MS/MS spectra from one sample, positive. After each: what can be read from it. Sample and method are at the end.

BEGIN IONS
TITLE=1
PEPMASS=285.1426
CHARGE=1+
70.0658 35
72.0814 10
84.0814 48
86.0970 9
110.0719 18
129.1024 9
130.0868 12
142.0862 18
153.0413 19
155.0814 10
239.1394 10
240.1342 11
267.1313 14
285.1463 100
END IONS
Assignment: Low-mass fragments fit 155.0814 C7H11N2O2+, 142.0862 C7H12NO2+, 130.0868 C6H12NO2+, 129.1024 C6H13N2O+, 110.0719 C5H8N3+, 86.0970 C5H12N+, 84.0814 C5H10N+, 72.0814 C4H10N+, 70.0658 C4H8N+. It comes off at 24 s.

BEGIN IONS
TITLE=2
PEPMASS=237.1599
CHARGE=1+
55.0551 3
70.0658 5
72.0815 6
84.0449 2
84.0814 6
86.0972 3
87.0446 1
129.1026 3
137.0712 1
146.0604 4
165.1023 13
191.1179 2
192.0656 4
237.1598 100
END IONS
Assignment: Ion formula probably C13H21N2O2+. It comes off at 26 s.
Peaks:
- 55.0551 = C4H7+
- 70.0658 = C4H8N+
- 72.0815 = C4H10N+
- 84.0449 = C4H6NO+
- 84.0814 = C5H10N+
- 86.0972 = C5H12N+
- 87.0446 = C4H7O2+
- 129.1026 = C6H13N2O+
- 137.0712 = C7H9N2O+
- 165.1023 = C9H13N2O+ (C4H8O lost)
- 191.1179 = C11H15N2O+ (C2H6O lost)
- 237.1598 = C13H21N2O2+ precursor

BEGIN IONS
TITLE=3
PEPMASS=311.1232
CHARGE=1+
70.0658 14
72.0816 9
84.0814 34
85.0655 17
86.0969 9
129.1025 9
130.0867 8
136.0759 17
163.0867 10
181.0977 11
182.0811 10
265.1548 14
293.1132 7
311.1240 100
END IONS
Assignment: Ion formula probably C14H19N2O6+. It comes off at 27 s.
Peaks:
- 70.0658 = C4H8N+
- 72.0816 = C4H10N+
- 84.0814 = C5H10N+
- 85.0655 = C5H9O+
- 86.0969 = C5H12N+
- 129.1025 = C6H13N2O+
- 130.0867 = C6H12NO2+
- 136.0759 = C8H10NO+
- 163.0867 = C9H11N2O+
- 181.0977 = C9H13N2O2+
- 182.0811 = C9H12NO3+
- 293.1132 = C14H17N2O5+ (H2O lost)
- 311.1240 = C14H19N2O6+ precursor

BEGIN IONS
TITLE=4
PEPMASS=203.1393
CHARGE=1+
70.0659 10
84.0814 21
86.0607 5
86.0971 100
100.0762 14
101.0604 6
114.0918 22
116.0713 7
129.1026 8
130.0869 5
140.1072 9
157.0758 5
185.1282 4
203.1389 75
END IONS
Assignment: The ion is C9H19N2O3+. This scan alone may not settle the call. It comes off at 24 s.
Peaks:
- 70.0659 = C4H8N+
- 84.0814 = C5H10N+
- 86.0607 = C4H8NO+
- 86.0971 = C5H12N+
- 100.0762 = C5H10NO+
- 101.0604 = C5H9O2+
- 114.0918 = C6H12NO+ (C3H7NO2 lost)
- 116.0713 = C5H10NO2+ (C4H9NO lost)
- 129.1026 = C6H13N2O+ (C3H6O2 lost)
- 130.0869 = C6H12NO2+ (C3H7NO lost)
- 140.1072 = C8H14NO+ (CH5NO2 lost)
- 185.1282 = C9H17N2O2+ (H2O lost)
- 203.1389 = C9H19N2O3+ precursor

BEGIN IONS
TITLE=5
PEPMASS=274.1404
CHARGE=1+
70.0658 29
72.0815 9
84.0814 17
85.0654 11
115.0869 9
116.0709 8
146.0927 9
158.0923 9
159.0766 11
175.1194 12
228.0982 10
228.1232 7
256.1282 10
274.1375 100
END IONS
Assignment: Losses from the precursor: C2H6O to 228.0982. Low-mass fragments fit 159.0766 C6H11N2O3+, 158.0923 C6H12N3O2+, 146.0927 C5H12N3O2+, 116.0709 C5H10NO2+, 115.0869 C5H11N2O+, 85.0654 C5H9O+, 84.0814 C5H10N+, 72.0815 C4H10N+, 70.0658 C4H8N+. It comes off at 21 s.

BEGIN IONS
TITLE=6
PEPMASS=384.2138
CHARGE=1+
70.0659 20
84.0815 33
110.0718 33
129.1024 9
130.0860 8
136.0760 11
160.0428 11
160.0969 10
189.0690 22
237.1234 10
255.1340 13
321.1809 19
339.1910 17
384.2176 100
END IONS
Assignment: Low-mass fragments fit 160.0969 C7H14NO3+, 136.0760 C8H10NO+, 129.1024 C6H13N2O+, 110.0718 C5H8N3+, 84.0815 C5H10N+. It comes off at 28 s.

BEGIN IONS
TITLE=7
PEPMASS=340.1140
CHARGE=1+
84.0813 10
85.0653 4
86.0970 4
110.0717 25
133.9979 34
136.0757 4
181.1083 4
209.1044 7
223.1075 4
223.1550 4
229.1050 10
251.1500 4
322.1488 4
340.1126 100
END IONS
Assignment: Low-mass fragments fit 136.0757 C8H10NO+, 110.0717 C5H8N3+, 86.0970 C5H12N+, 85.0653 C5H9O+, 84.0813 C5H10N+. It comes off at 26 s.

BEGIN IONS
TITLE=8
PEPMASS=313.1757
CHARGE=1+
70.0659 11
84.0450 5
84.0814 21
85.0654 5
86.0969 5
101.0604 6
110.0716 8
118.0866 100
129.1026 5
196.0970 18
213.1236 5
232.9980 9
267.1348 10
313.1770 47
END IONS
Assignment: Ion formula probably C15H25N2O5+. It comes off at 24 s.
Peaks:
- 70.0659 = C4H8N+
- 84.0450 = C4H6NO+
- 84.0814 = C5H10N+
- 85.0654 = C5H9O+
- 86.0969 = C5H12N+
- 101.0604 = C5H9O2+
- 118.0866 = C5H12NO2+
- 129.1026 = C6H13N2O+
- 196.0970 = C10H14NO3+
- 213.1236 = C10H17N2O3+
- 267.1348 = C13H19N2O4+ (C2H6O lost)
- 313.1770 = C15H25N2O5+ precursor

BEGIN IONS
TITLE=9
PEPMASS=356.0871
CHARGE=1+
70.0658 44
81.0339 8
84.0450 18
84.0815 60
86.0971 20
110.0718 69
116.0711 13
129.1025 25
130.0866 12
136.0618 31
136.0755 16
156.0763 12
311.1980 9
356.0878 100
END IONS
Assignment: Low-mass fragments fit 136.0618 C5H6N5+, 130.0866 C6H12NO2+, 129.1025 C6H13N2O+, 116.0711 C5H10NO2+, 110.0718 C5H8N3+, 86.0971 C5H12N+, 84.0815 C5H10N+, 84.0450 C4H6NO+, 81.0339 C5H5O+, 70.0658 C4H8N+. It comes off at 26 s.

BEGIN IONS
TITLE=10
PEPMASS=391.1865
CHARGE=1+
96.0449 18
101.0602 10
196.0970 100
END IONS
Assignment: Ion formula probably C20H27N2O6+. It comes off at 22 s.
Peaks:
- 96.0449 = C5H6NO+
- 101.0602 = C5H9O2+
- 196.0970 = C10H14NO3+

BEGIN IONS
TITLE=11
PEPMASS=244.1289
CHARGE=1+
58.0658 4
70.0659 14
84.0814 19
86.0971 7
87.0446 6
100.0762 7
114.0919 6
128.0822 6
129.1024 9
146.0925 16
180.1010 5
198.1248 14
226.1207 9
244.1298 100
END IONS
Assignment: Ion formula probably C10H18N3O4+. This scan alone may not settle the call. It comes off at 25 s.
Peaks:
- 58.0658 = C3H8N+
- 70.0659 = C4H8N+
- 84.0814 = C5H10N+
- 86.0971 = C5H12N+
- 87.0446 = C4H7O2+
- 100.0762 = C5H10NO+
- 114.0919 = C6H12NO+
- 128.0822 = C5H10N3O+
- 129.1024 = C6H13N2O+
- 146.0925 = C5H12N3O2+ (C5H6O2 lost)
- 198.1248 = C9H16N3O2+ (CH2O2 lost)
- 244.1298 = C10H18N3O4+ precursor

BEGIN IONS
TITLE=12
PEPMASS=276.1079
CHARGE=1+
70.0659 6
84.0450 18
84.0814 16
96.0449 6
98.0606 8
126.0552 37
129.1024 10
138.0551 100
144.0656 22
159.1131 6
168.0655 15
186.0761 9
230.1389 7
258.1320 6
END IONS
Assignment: Likely N-Acetylmuramic Acid, CC(=O)NC1C(O)OC(CO)C(O)C1OC(C)C(=O)O (C11H19NO8, [M+H-H2O]+). It comes off at 23 s.
Possible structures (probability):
- N-Acetylmuramic Acid, CC(=O)NC1C(O)OC(CO)C(O)C1OC(C)C(=O)O as [M+H-H2O]+ (71%)
- CC(O)=NC1C2OCC(O2)C(O)C1OC(C)C(=O)O as [M+H]+ (17%)
- other (12%)
Peaks:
- 70.0659 = C4H8N+
- 84.0450 = C4H6NO+
- 84.0814 = C5H10N+
- 96.0449 = C5H6NO+
- 98.0606 = C5H8NO+
- 126.0552 = C6H8NO2+
- 138.0551 = C7H8NO2+
- 144.0656 = C6H10NO3+
- 168.0655 = C8H10NO3+
- 186.0761 = C8H12NO4+ (C3H6O3 lost)

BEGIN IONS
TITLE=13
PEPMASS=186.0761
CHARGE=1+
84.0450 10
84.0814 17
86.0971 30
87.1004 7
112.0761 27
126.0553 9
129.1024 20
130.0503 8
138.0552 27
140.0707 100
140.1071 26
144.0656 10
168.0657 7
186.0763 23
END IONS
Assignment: The ion is C8H12NO4+. This scan alone may not settle the call. It comes off at 28 s.
Peaks:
- 84.0450 = C4H6NO+
- 84.0814 = C5H10N+
- 86.0971 = C5H12N+ (C3O4 lost)
- 112.0761 = C6H10NO+ (C2H2O3 lost)
- 126.0553 = C6H8NO2+ (C2H4O2 lost)
- 130.0503 = C5H8NO3+ (C3H4O lost)
- 138.0552 = C7H8NO2+ (CH4O2 lost)
- 140.0707 = C7H10NO2+ (CH2O2 lost)
- 144.0656 = C6H10NO3+ (C2H2O lost)
- 168.0657 = C8H10NO3+ (H2O lost)
- 186.0763 = C8H12NO4+ precursor

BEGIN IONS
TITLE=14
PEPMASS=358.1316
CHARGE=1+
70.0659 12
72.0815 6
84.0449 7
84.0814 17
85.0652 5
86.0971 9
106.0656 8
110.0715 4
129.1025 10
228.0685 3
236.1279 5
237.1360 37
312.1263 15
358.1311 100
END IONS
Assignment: Losses from the precursor: CH2O2 to 312.1263. Low-mass fragments fit 129.1025 C6H13N2O+, 110.0715 C5H8N3+, 106.0656 C7H8N+, 86.0971 C5H12N+, 85.0652 C5H9O+, 84.0814 C5H10N+, 84.0449 C4H6NO+, 72.0815 C4H10N+. Ranked ion formulas (unconfirmed): C18H21N3O3P+ (score 0.12, explains 86%). It comes off at 28 s.

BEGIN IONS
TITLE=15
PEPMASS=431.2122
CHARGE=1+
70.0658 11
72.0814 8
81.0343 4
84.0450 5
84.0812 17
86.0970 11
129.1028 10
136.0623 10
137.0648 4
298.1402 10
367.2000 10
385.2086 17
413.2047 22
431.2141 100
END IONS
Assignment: Losses from the precursor: CH2O2 to 385.2086. Low-mass fragments fit 136.0623 C5H6N5+, 129.1028 C6H13N2O+, 86.0970 C5H12N+, 84.0812 C5H10N+, 84.0450 C4H6NO+, 72.0814 C4H10N+, 70.0658 C4H8N+. It comes off at 27 s.

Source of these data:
Source: Homo sapiens
Acquired on: Q Exactive
Treatment: anti-inflammatory diet
Material: feces
Method: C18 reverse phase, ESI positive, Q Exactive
Time: visit T2
Clinical group: rheumatoid arthritis
Extract: methanol-water (1:1)
Title: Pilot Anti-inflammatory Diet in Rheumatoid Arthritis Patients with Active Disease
Tags: rheumatoid arthritis, diet
Accession: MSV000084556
